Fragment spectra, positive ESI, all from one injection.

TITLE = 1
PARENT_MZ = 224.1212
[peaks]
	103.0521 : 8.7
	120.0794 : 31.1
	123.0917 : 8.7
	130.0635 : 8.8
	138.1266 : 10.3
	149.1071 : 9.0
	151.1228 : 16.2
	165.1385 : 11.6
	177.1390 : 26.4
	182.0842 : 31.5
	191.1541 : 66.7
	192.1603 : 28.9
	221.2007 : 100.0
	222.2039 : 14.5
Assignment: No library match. No formula scored well. By mass alone: 165.1385 C10H17N2+, 151.1228 C9H15N2+, 123.0917 C7H11N2+. RT 336 s.

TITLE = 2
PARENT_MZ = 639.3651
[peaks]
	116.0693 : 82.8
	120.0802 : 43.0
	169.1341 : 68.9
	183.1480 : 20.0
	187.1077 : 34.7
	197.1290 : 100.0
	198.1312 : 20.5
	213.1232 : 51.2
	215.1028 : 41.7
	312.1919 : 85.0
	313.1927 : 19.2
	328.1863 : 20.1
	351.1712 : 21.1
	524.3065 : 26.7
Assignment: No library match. No formula scored well. By mass alone: 116.0693 C5H10NO2+. RT 340 s.

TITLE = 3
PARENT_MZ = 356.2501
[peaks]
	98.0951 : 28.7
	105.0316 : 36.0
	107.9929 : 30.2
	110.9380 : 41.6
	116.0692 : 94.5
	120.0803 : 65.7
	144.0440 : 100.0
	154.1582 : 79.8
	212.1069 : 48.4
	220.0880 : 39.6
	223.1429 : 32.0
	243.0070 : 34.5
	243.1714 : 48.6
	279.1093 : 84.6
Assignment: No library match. No formula scored well. By mass alone: 154.1582 C10H20N+, 116.0692 C5H10NO2+, 98.0951 C6H12N+. RT 350 s.

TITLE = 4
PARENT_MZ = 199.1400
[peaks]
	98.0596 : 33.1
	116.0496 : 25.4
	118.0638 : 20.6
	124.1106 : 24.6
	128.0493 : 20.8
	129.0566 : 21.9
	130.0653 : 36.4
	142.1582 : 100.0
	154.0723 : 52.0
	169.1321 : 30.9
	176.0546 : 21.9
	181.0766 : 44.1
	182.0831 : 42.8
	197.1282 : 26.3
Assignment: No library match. No formula scored well. RT 371 s.

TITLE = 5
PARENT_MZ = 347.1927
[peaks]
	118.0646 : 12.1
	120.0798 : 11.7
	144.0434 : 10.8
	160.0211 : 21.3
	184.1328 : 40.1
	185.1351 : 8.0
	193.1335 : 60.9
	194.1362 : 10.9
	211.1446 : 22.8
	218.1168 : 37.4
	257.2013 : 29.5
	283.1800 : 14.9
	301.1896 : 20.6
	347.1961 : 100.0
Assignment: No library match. Ranked ion formulas (unconfirmed): C19H27N2O4+ (84% of fragment height). Neutral losses: CH2O2 to 301.1896, CH2O2 + H2O to 283.1800. RT 364 s.

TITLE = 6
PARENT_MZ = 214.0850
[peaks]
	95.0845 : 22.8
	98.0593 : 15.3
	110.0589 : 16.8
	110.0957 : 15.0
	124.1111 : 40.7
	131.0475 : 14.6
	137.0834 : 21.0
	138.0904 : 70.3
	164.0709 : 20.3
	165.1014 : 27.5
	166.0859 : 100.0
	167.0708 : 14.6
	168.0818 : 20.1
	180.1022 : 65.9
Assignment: Best ion formula, uncertain: C13H12NO2+. This spectrum alone may not be enough to confirm it. RT 341 s.

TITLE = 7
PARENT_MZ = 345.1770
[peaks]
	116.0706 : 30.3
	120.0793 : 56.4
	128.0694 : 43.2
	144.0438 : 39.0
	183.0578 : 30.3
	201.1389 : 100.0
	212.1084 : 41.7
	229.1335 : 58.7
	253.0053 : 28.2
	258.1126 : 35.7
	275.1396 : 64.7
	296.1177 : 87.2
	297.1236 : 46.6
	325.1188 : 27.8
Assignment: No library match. No formula scored well. By mass alone: 116.0706 C5H10NO2+. RT 354 s.

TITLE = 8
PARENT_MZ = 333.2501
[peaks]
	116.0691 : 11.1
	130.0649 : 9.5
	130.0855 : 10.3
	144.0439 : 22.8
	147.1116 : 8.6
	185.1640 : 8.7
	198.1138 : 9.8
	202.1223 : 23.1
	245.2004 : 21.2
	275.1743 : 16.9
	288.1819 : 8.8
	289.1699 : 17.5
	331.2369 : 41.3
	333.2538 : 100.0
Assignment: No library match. Ranked ion formulas (unconfirmed): C20H33N2O2+ (85% of fragment height). By mass alone: 116.0691 C5H10NO2+. RT 374 s.

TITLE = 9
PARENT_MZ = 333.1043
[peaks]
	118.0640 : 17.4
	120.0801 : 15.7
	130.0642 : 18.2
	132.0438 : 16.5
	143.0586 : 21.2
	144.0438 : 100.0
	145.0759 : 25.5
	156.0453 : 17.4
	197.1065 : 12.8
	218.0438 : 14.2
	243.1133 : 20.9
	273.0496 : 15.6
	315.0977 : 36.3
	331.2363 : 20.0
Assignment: Likely calcium adduct ion: CaC10H21N4O6+. RT 363 s.

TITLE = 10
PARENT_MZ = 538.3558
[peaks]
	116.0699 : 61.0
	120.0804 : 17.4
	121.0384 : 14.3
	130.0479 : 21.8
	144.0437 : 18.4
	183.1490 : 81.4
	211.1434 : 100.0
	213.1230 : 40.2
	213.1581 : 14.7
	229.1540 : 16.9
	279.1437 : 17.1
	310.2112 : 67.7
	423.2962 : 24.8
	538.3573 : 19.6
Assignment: C27H48N5O6+; most likely C27H47N5O6 as [M+H]+. No structure assigned. This scan alone may not settle the call. RT 334 s.
Peak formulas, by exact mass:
  m/z 538.3573 precursor
  m/z 423.2962 C22H39N4O4+
  m/z 310.2112 C16H28N3O3+
  m/z 279.1437 C13H19N4O3+
  m/z 229.1540 C11H21N2O3+
  m/z 213.1581 C11H21N2O2+
  m/z 213.1230 C10H17N2O3+
  m/z 211.1434 C11H19N2O2+
  m/z 183.1490 C10H19N2O+
  m/z 144.0437 C9H6NO+
  m/z 121.0384 C6H5N2O+
  m/z 116.0699 C5H10NO2+

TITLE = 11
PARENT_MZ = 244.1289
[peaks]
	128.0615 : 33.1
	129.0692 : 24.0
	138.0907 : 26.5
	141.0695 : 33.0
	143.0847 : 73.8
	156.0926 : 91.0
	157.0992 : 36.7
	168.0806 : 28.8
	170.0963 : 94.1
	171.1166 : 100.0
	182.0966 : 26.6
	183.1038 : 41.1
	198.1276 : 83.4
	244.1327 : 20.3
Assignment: C15H18NO2+; most likely C15H17NO2 as [M+H]+. No structure assigned. RT 342 s.
Peak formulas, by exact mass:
  m/z 244.1327 precursor
  m/z 198.1276 C14H16N+ (loss of CH2O2)
  m/z 182.0966 C13H12N+ (loss of C2H6O2)
  m/z 171.1166 C13H15+ (loss of C2H3NO2)
  m/z 170.0963 C12H12N+ (loss of C3H6O2)
  m/z 168.0806 C12H10N+ (loss of C3H8O2)
  m/z 157.0992 C12H13+ (loss of C3H5NO2)
  m/z 143.0847 C11H11+
  m/z 141.0695 C11H9+
  m/z 138.0907 C8H12NO+
  m/z 129.0692 C10H9+

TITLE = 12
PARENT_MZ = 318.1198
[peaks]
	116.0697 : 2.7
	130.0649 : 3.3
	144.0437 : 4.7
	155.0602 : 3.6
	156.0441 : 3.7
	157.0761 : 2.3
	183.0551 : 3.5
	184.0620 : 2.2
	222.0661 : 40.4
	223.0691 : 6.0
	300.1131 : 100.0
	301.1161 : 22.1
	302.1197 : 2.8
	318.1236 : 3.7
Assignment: Best ion formula, uncertain: C19H16N3O2+. RT 332 s.
Peak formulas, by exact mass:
  m/z 318.1236 precursor
  m/z 300.1131 C19H14N3O+ (loss of H2O)
  m/z 222.0661 C13H8N3O+ (loss of C6H8O)
  m/z 144.0437 C9H6NO+

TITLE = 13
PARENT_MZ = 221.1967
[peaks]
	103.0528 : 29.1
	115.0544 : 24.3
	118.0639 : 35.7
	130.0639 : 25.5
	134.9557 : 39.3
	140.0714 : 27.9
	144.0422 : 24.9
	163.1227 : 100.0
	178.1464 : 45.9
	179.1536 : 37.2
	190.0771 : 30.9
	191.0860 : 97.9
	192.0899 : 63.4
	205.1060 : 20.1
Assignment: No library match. No formula scored well. RT 355 s.

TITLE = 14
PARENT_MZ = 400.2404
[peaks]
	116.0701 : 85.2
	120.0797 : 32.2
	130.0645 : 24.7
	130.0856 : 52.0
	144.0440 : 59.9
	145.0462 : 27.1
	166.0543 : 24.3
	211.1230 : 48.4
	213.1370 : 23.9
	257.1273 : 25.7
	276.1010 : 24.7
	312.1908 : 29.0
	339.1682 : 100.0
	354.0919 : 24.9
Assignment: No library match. No formula scored well. By mass alone: 116.0701 C5H10NO2+. RT 351 s.

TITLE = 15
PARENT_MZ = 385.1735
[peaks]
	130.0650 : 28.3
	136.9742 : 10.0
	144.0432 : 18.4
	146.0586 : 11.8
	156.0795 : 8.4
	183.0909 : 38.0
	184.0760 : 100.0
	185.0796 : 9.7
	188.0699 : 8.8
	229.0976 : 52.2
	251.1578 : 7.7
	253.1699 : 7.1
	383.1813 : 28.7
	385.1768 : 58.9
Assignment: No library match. Ranked ion formulas (unconfirmed): C21H25N2O5+ (83% of fragment height). The first would be C21H24N2O5 as [M+H]+. Under C21H25N2O5+: fragments: 253.1699 C17H21N2+, 188.0699 C11H10NO2+, 184.0760 C12H10NO+, 183.0909 C12H11N2+, 156.0795 C11H10N+, 146.0586 C9H8NO+, 144.0432 C9H6NO+, 130.0650 C9H8N+. RT 380 s.

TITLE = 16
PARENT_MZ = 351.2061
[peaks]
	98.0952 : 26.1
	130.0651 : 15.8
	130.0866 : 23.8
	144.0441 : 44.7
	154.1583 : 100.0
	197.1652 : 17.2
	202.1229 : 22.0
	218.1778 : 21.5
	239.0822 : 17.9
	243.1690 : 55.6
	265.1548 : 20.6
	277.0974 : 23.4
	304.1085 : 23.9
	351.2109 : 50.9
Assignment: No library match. No formula scored well. By mass alone: 154.1583 C10H20N+, 98.0952 C6H12N+. RT 339 s.

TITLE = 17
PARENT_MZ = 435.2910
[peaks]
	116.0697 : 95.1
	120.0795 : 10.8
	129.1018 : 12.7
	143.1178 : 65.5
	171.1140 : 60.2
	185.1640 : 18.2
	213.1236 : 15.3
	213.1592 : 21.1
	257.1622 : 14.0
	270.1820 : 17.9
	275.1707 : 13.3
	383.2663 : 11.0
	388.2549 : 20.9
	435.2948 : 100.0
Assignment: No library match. No formula scored well. By mass alone: 116.0697 C5H10NO2+. RT 356 s.

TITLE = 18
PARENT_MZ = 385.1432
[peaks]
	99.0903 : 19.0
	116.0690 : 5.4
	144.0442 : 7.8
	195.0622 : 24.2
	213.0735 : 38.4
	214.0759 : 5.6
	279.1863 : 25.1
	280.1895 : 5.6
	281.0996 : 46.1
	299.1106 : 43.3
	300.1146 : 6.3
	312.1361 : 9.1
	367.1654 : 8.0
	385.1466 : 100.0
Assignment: Likely CC(O)CC(=O)OC(C)CC(=O)OC(C)CC(=O)OC(C)CC(=O)O (C16H26O9, [M+Na]+). Likely class: Carboxylic acids and derivatives. This scan alone may not settle the call. RT 369 s.
Ranked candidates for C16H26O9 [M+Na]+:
  CC(O)CC(=O)OC(C)CC(=O)OC(C)CC(=O)OC(C)CC(=O)O, p=0.74
  other, p=0.26

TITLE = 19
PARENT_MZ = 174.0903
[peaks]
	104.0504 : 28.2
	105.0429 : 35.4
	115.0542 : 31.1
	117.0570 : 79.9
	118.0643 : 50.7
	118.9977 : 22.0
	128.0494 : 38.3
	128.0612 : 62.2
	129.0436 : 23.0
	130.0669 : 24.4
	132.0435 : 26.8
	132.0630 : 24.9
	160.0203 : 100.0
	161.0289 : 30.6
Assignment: C11H12NO+; most likely C11H11NO as [M+H]+. No structure assigned. RT 348 s.
Peak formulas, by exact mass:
  m/z 132.0435 C8H6NO+ (loss of C3H6)
  m/z 128.0494 C9H6N+ (loss of C2H6O)
  m/z 118.0643 C8H8N+ (loss of C3H4O)
  m/z 115.0542 C9H7+ (loss of C2H5NO)
  m/z 104.0504 C7H6N+ (loss of C4H6O)
Ranked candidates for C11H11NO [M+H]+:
  Pyroquilon, O=C1CCc2cccc3c2N1CC3, p=0.34
  other, p=0.66

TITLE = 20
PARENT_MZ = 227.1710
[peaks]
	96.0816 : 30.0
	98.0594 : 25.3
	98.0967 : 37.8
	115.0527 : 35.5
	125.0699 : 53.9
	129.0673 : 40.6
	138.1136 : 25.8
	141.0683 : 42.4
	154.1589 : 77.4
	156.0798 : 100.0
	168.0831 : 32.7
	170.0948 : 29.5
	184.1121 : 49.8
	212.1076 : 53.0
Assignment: Best ion formula, uncertain: C12H23N2O2+. This scan alone may not settle the call. Some main peaks are unassigned, so the spectrum may be mixed. RT 349 s.

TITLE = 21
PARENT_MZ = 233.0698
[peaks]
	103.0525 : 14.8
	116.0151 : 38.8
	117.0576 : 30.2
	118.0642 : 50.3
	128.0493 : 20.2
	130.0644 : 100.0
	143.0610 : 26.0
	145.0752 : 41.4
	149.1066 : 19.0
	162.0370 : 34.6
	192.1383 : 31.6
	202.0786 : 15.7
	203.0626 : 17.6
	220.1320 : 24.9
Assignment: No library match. Ranked ion formulas (unconfirmed): C15H9N2O+ (47% of fragment height). RT 338 s.

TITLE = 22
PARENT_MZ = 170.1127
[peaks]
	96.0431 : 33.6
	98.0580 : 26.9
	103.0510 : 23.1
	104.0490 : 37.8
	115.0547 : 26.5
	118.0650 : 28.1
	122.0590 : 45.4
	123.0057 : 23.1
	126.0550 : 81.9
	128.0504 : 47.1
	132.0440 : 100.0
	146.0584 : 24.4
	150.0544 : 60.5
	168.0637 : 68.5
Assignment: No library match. No formula scored well. RT 338 s.

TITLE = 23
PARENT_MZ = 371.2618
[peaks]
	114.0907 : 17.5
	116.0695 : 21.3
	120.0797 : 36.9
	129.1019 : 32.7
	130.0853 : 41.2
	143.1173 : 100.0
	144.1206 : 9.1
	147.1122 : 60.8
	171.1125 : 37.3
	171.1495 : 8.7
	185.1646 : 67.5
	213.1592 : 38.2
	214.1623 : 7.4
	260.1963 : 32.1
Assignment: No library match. Ranked ion formulas (unconfirmed): C18H35N4O4+ (86% of fragment height). By mass alone: 116.0695 C5H10NO2+. RT 347 s.

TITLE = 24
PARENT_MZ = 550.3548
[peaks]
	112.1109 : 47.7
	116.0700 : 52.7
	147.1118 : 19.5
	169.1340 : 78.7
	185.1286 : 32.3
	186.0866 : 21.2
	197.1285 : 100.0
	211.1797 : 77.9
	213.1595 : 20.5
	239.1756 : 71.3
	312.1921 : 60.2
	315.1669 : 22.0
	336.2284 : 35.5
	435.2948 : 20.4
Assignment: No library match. No formula scored well. By mass alone: 116.0700 C5H10NO2+, 112.1109 C7H14N+. RT 358 s.

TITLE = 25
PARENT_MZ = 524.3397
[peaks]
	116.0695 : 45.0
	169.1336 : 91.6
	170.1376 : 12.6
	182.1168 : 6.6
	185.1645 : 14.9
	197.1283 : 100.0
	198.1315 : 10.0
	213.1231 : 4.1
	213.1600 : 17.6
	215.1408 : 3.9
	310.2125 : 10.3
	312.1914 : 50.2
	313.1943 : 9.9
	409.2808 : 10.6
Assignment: Tentatively CC(C)CC(NC(=O)C(N)C(C)C)C(=O)N1CCCC1C(=O)NC(C(=O)N1CCCC1C(=O)O)C(C)C or a related isomer (C26H45N5O6, [M+H]+). Likely class: Polypeptides. RT 347 s.
Peak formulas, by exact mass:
  m/z 409.2808 C21H37N4O4+
  m/z 312.1914 C15H26N3O4+
  m/z 310.2125 C16H28N3O3+
  m/z 213.1231 C10H17N2O3+
  m/z 197.1283 C10H17N2O2+
  m/z 185.1645 C10H21N2O+
  m/z 182.1168 C10H16NO2+
  m/z 169.1336 C9H17N2O+
  m/z 116.0695 C5H10NO2+
Ranked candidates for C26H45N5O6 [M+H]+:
  CC(C)CC(NC(=O)C(N)C(C)C)C(=O)N1CCCC1C(=O)NC(C(=O)N1CCCC1C(=O)O)C(C)C, p=0.26
  CCC(C)C(NC(=O)C(N)C(C)C)C(=O)N1CCCC1C(=O)NC(C(=O)N1CCCC1C(=O)O)C(C)C (in silico), p=0.05
  other, p=0.69

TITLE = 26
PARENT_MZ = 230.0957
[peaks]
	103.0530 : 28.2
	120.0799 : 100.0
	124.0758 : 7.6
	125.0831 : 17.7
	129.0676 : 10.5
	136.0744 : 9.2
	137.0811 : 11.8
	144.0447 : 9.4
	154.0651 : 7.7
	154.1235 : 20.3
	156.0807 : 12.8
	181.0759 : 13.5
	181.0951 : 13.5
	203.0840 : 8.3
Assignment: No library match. Ranked ion formulas (unconfirmed): C14H13FNO+ (65% of fragment height). By mass alone: 154.1235 C9H16NO+. RT 362 s.

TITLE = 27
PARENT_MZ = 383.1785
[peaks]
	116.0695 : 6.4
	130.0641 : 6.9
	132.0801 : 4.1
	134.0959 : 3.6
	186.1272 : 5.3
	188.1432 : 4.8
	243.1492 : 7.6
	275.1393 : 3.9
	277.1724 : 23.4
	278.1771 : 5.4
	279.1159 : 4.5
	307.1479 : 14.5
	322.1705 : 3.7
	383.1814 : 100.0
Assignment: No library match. Ranked ion formulas (unconfirmed): C18H27N2O7+ (95% of fragment height). By mass alone: 116.0695 C5H10NO2+. RT 348 s.

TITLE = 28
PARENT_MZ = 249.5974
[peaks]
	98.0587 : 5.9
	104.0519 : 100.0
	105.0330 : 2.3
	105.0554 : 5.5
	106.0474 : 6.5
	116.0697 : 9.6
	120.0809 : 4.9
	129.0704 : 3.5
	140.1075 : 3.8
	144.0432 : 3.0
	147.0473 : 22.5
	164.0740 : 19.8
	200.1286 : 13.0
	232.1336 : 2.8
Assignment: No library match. No formula scored well. RT 379 s.

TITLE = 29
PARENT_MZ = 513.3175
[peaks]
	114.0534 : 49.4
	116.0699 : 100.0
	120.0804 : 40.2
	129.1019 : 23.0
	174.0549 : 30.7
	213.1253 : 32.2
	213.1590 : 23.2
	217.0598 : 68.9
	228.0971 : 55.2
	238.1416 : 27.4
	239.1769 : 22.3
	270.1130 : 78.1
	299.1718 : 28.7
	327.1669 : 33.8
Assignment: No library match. No formula scored well. By mass alone: 116.0699 C5H10NO2+. RT 377 s.

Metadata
Species: Photorhabdus or Xenorhabdus
Acquired on: impact
Preparation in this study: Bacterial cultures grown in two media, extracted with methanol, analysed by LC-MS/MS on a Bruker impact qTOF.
Extract: methanol
Method: Bruker impact qTOF LC-MS/MS
Material: bacterial culture extract
Dataset: PhotoXeno Thai screen
